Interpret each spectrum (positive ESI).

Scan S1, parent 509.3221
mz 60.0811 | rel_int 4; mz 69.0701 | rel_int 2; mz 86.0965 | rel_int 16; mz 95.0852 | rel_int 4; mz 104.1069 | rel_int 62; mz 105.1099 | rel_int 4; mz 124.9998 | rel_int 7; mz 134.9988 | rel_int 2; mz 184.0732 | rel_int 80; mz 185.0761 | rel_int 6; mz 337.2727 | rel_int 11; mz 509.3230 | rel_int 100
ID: Fragments with one fitting formula: 104.1069 C5H14NO+, 86.0965 C5H12N+, 60.0811 C3H10N+. Commonly read as 104.1069 (choline), though other structures fit. Tentative formulas, best first: C27H45N2O7+, score 0.34. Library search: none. RT 370 s.

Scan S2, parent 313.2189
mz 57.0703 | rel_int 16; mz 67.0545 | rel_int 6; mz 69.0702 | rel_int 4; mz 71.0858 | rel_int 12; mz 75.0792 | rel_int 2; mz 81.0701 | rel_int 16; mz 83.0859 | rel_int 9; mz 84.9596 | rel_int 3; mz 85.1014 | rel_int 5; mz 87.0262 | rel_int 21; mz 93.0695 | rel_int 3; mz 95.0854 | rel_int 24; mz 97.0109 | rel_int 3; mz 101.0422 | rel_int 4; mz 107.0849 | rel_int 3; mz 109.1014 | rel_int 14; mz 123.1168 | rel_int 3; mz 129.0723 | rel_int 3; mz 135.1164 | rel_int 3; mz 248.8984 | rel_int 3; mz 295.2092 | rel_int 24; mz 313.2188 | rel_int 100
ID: Best ion formula, uncertain: C18H33O2S+. RT 371 s.
Peak formulas, by exact mass: 57.0703 C4H9+; 67.0545 C5H7+; 69.0702 C5H9+; 71.0858 C5H11+; 81.0701 C6H9+; 83.0859 C6H11+; 85.1014 C6H13+; 87.0262 C4H7S+; 93.0695 C7H9+; 95.0854 C7H11+; 97.0109 C5H5S+; 101.0422 C5H9S+; 107.0849 C8H11+; 109.1014 C8H13+; 123.1168 C9H15+ (loss of C9H18O2S); 129.0723 C7H13S+ (loss of C11H20O2); 135.1164 C10H15+ (loss of C8H18O2S); 295.2092 C18H31OS+ (loss of H2O); 313.2188 C18H33O2S+ precursor

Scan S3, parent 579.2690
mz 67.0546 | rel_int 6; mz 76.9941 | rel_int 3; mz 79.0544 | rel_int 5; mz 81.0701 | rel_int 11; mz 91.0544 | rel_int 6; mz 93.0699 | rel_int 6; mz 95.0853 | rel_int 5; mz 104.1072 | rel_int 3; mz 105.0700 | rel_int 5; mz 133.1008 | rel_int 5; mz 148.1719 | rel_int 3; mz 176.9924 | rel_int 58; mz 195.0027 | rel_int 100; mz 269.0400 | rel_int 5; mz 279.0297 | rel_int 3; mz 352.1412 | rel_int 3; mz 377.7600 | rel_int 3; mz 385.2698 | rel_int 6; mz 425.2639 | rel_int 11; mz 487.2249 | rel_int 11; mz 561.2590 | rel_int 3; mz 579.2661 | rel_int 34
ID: Likely the lipid LPG 22:6 (C28H45O9P, [M+Na]+). RT 373 s.
Peak formulas, by exact mass: 67.0546 C5H7+; 79.0544 C6H7+; 81.0701 C6H9+; 91.0544 C7H7+; 93.0699 C7H9+; 95.0853 C7H11+; 105.0700 C8H9+; 133.1008 C10H13+; 176.9924 C3H7NaO5P+; 195.0027 C3H9NaO6P+; 269.0400 C6H15NaO8P+; 487.2249 C27H36O6P+ (loss of CH9NaO3); 579.2661 C28H45NaO9P+ precursor

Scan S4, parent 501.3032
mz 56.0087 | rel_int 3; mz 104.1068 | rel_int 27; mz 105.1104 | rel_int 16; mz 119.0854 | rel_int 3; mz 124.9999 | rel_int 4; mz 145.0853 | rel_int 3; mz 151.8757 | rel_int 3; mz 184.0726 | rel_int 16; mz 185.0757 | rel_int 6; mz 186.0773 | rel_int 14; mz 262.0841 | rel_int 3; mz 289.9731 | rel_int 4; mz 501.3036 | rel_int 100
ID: Fragments with one fitting formula: 119.0854 C9H11+, 104.1068 C5H14NO+. Commonly read as 104.1068 (choline), though other structures fit. Formula: undetermined. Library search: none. RT 375 s.

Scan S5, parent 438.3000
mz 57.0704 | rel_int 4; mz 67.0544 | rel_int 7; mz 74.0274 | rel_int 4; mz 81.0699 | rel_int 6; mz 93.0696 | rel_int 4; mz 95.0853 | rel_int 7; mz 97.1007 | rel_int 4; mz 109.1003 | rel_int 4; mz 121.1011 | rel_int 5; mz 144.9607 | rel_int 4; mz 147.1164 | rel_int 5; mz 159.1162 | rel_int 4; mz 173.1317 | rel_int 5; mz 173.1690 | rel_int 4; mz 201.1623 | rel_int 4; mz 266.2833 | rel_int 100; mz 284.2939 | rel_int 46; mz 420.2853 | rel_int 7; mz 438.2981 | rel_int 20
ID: Likely the lipid LPE O-16:1 (C21H44NO6P, [M+H]+). RT 384 s.
Peak formulas, by exact mass: 67.0544 C5H7+; 81.0699 C6H9+; 93.0696 C7H9+; 95.0853 C7H11+; 121.1011 C9H13+; 147.1164 C11H15+; 173.1317 C13H17+; 266.2833 C18H36N+ (loss of C3H9O6P); 284.2939 C18H38NO+ (loss of C3H7O5P); 420.2853 C21H43NO5P+ (loss of H2O); 438.2981 C21H45NO6P+ precursor

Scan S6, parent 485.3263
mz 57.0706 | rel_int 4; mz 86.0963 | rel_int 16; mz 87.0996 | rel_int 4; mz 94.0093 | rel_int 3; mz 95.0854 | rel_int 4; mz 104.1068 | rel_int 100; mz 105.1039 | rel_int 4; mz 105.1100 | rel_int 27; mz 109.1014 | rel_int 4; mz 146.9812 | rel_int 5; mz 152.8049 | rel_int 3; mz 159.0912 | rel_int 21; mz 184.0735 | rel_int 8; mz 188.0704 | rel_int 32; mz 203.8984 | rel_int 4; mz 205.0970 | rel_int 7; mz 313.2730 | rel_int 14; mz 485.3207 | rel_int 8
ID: Fragments with one fitting formula: 159.0912 C10H11N2+, 104.1068 C5H14NO+, 86.0963 C5H12N+. Commonly read as 159.0912 (tryptophan immonium), 104.1068 (choline), though other structures fit. Formula: undetermined. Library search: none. RT 386 s.

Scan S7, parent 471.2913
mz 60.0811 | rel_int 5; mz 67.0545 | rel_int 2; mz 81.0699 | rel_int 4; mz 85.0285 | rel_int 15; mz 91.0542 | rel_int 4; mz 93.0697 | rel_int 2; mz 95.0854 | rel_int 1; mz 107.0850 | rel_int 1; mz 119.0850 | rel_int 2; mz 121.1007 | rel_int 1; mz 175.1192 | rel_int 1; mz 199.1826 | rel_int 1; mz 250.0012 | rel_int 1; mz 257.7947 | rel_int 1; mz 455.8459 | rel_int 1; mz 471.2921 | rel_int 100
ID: Fragments with one fitting formula: 121.1007 C9H13+, 119.0850 C9H11+, 107.0850 C8H11+, 95.0854 C7H11+, 93.0697 C7H9+, 91.0542 C7H7+, 85.0285 C4H5O2+, 81.0699 C6H9+, 67.0545 C5H7+, 60.0811 C3H10N+. Commonly read as 91.0542 (benzyl or tropylium), 85.0285 (the acylcarnitine marker), though other structures fit. Tentative formulas, best first: C20H43N2O10+, score 0.10. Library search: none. RT 386 s.

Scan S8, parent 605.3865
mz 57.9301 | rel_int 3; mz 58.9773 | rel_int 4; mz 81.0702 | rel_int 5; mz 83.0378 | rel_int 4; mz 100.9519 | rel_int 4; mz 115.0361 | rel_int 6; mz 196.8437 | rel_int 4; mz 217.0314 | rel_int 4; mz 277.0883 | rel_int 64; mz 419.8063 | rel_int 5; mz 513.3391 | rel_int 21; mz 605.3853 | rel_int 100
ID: Fragments with one fitting formula: 81.0702 C6H9+. Tentative formulas, best first: C29H58NaO11+, score 0.33. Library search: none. RT 392 s.

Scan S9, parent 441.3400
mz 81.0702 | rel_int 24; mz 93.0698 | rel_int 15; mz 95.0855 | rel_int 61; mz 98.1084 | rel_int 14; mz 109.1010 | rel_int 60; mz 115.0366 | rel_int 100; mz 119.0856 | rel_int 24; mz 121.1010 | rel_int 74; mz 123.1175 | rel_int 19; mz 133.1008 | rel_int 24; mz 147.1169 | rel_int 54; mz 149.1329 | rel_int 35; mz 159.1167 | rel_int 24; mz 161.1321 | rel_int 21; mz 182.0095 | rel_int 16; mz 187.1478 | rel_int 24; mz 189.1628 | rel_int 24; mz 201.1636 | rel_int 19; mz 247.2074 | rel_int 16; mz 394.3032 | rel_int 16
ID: Fragments with one fitting formula: 161.1321 C12H17+, 159.1167 C12H15+, 149.1329 C11H17+, 147.1169 C11H15+, 133.1008 C10H13+, 121.1010 C9H13+, 119.0856 C9H11+, 109.1010 C8H13+, 95.0855 C7H11+, 93.0698 C7H9+, 81.0702 C6H9+. Formula: undetermined. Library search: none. RT 398 s.

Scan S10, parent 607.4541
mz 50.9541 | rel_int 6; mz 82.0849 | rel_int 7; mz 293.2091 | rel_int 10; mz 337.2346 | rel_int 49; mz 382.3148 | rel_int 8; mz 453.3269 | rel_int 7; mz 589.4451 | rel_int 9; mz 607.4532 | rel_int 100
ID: Best ion formula, uncertain: C34H64NaO7+. RT 400 s.
Peak formulas, by exact mass: 293.2091 C16H30NaO3+; 337.2346 C18H34NaO4+; 589.4451 C34H62NaO6+ (loss of H2O); 607.4532 C34H64NaO7+ precursor

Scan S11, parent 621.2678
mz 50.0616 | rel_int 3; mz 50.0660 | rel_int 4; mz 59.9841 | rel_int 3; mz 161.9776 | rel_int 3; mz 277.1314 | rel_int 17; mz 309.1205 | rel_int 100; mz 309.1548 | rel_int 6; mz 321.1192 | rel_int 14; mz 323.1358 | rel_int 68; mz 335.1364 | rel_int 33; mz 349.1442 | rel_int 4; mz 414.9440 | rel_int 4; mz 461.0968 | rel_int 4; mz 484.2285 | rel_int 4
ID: Likely formula C34H38N4O6 ([M+Na]+, ion C34H38N4NaO6+). Likely class: Tetrapyrroles and derivatives. RT 406 s.
Peak formulas, by exact mass: 277.1314 C16H18N2NaO+; 309.1205 C16H18N2NaO3+; 309.1548 C14H21N4O4+; 321.1192 C14H17N4O5+; 335.1364 C18H20N2NaO3+

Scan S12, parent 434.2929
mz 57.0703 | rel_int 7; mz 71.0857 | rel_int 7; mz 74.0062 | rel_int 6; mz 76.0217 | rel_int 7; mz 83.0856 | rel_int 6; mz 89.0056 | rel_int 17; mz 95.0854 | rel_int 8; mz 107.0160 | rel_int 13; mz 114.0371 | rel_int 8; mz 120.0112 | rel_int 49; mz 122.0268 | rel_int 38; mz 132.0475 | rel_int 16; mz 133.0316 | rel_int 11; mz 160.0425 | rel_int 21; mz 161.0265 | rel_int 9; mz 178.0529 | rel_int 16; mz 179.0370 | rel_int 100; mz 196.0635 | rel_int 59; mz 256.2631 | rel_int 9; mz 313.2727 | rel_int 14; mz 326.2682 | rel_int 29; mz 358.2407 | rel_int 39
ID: [M+H]+ of C22H43NO5S; a weak lead is CCCCCCCCCCCCCCCC(=O)NC(CSCC(O)CO)C(=O)O or something close to it. Likely class: Carboxylic acids and derivatives. RT 407 s.
Possible structures for C22H43NO5S [M+H]+ (probability): CCCCCCCCCCCCCCCC(=O)NC(CSCC(O)CO)C(=O)O: 51%; CCCCCCCCCCCCCCCC(=O)NC(CSC(CO)CO)C(=O)O: 9%; something else: 40%
Peak formulas, by exact mass: 57.0703 C4H9+; 71.0857 C5H11+; 74.0062 C2H4NS+; 76.0217 C2H6NS+; 83.0856 C6H11+; 89.0056 C3H5OS+; 95.0854 C7H11+; 107.0160 C3H7O2S+; 114.0371 C5H8NS+; 120.0112 C3H6NO2S+; 122.0268 C3H8NO2S+; 132.0475 C5H10NOS+; 133.0316 C5H9O2S+; 160.0425 C6H10NO2S+; 161.0265 C6H9O3S+; 178.0529 C6H12NO3S+; 179.0370 C6H11O4S+; 196.0635 C6H14NO4S+; 256.2631 C16H34NO+ (loss of C6H10O4S); 313.2727 C19H37O3+ (loss of C3H7NO2S); 326.2682 C19H36NO3+ (loss of C3H8O2S); 358.2407 C19H36NO3S+ (loss of C3H8O2)

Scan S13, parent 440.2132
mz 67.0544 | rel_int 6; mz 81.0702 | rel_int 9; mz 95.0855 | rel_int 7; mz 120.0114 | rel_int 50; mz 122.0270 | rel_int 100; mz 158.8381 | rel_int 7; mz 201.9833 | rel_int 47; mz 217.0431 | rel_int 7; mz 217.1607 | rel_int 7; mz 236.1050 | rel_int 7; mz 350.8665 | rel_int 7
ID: Fragments with one fitting formula: 95.0855 C7H11+, 81.0702 C6H9+, 67.0544 C5H7+. Formula: undetermined. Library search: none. RT 410 s.

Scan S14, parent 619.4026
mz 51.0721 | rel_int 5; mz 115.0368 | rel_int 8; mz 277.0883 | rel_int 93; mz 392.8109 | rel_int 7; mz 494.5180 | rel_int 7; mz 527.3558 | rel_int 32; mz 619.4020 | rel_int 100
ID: Tentative formulas, best first: C30H60NaO11+, score 0.14. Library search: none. RT 411 s.

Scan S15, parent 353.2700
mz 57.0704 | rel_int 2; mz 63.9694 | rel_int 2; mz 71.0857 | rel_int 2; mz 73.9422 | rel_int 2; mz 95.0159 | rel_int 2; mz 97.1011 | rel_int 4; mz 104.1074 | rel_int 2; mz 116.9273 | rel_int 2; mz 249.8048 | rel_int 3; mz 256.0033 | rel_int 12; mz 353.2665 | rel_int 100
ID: Fragments with one fitting formula: 104.1074 C5H14NO+, 97.1011 C7H13+, 71.0857 C5H11+, 57.0704 C4H9+. Commonly read as 104.1074 (choline), though other structures fit. Formula: undetermined. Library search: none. RT 415 s.

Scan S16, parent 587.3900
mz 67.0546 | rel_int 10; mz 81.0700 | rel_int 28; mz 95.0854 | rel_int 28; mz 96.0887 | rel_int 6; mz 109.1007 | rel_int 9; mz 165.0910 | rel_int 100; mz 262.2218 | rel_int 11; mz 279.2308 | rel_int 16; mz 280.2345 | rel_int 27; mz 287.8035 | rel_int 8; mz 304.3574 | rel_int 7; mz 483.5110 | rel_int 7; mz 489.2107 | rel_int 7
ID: Fragments with one fitting formula: 109.1007 C8H13+, 95.0854 C7H11+, 81.0700 C6H9+, 67.0546 C5H7+. Formula: undetermined. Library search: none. RT 430 s.

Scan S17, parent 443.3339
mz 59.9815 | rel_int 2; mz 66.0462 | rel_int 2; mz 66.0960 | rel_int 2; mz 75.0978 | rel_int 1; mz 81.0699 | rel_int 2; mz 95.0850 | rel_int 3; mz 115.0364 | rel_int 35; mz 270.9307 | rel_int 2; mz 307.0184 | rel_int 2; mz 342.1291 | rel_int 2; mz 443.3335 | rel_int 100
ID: Fragments with one fitting formula: 95.0850 C7H11+, 81.0699 C6H9+. Formula: undetermined. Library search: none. RT 433 s.

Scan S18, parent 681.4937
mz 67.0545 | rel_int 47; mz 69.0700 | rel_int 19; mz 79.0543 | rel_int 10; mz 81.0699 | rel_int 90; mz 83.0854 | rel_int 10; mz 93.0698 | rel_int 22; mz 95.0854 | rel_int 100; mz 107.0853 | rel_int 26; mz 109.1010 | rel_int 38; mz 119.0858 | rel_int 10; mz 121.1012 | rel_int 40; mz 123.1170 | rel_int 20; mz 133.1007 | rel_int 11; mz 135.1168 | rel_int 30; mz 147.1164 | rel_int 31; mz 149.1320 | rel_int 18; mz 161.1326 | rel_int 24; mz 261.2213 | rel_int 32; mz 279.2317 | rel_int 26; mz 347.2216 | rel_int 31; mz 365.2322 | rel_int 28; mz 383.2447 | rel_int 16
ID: Tentative formulas, best first: C39H69O9+, score 0.79. If right, neutral C39H68O9, [M+H]+. Assuming C39H69O9+: assigned ions: 365.2322 C21H33O5+, 347.2216 C21H31O4+, 279.2317 C18H31O2+, 261.2213 C18H29O+, 161.1326 C12H17+, 149.1320 C11H17+, 147.1164 C11H15+, 135.1168 C10H15+, 133.1007 C10H13+, 123.1170 C9H15+, 121.1012 C9H13+, 119.0858 C9H11+, 109.1010 C8H13+, 107.0853 C8H11+, 95.0854 C7H11+, 93.0698 C7H9+, 83.0854 C6H11+, 81.0699 C6H9+, 79.0543 C6H7+, 69.0700 C5H9+, 67.0545 C5H7+. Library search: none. RT 442 s.

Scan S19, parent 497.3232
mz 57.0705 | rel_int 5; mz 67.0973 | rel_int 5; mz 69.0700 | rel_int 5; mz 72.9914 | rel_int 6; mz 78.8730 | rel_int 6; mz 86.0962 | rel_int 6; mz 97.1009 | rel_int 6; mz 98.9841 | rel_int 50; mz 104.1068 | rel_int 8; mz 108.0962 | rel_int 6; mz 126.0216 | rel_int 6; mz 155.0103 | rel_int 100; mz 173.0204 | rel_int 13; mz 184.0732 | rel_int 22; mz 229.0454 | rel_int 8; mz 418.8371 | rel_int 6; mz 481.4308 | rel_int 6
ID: Likely the lipid LPG O-18:1 (C24H49O8P, [M+H]+). RT 460 s.
Peak formulas, by exact mass: 57.0705 C4H9+; 69.0700 C5H9+; 72.9914 C2HO3+; 97.1009 C7H13+; 98.9841 H4O4P+; 155.0103 C3H8O5P+; 173.0204 C3H10O6P+; 184.0732 C9H12O4+•

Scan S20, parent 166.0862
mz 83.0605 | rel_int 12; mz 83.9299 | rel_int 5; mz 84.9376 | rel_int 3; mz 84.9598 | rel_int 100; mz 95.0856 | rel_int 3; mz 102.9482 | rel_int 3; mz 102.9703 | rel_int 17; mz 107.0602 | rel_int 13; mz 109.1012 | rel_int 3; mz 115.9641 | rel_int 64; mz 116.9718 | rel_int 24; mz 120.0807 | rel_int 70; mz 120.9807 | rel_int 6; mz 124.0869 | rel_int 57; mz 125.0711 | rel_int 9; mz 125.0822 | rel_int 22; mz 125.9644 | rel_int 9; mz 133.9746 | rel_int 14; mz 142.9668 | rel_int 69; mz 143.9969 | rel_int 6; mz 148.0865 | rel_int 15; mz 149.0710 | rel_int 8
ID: Likely Phenylalanine, NC(Cc1ccccc1)C(=O)O (C9H11NO2, [M+H]+). Some main peaks are unassigned, so the spectrum may be mixed. RT 473 s.

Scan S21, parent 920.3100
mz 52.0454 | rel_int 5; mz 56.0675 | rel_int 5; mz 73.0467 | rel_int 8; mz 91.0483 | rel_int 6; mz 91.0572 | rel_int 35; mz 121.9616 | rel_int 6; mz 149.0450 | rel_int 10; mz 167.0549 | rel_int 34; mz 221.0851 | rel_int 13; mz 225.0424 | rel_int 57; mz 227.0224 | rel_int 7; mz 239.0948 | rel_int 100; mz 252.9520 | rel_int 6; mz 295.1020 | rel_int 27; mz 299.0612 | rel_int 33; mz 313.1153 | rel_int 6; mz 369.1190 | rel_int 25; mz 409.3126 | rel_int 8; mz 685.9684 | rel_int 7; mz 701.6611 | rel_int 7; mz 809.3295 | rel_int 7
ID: Reads as siloxane background ion. RT 578 s.

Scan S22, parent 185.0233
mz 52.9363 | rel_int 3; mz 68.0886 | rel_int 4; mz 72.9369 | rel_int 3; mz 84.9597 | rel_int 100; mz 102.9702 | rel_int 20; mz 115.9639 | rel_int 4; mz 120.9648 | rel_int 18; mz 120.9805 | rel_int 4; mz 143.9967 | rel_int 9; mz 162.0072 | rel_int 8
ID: Reads as inorganic or metal-containing ion. RT 731 s.

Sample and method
Sample origin: Mus musculus
Acquired on: Q Exactive
Extract: methanol-water (1:1)
Treatment: MV
Strain: C57BL/6N
Latitude and longitude as deposited: 42.06 N, 87.67 W
Material: stool
Sleep: sleep deprivation
Time: necropsy
Method: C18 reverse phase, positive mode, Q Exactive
Project: ONR Primary - Stool
Repository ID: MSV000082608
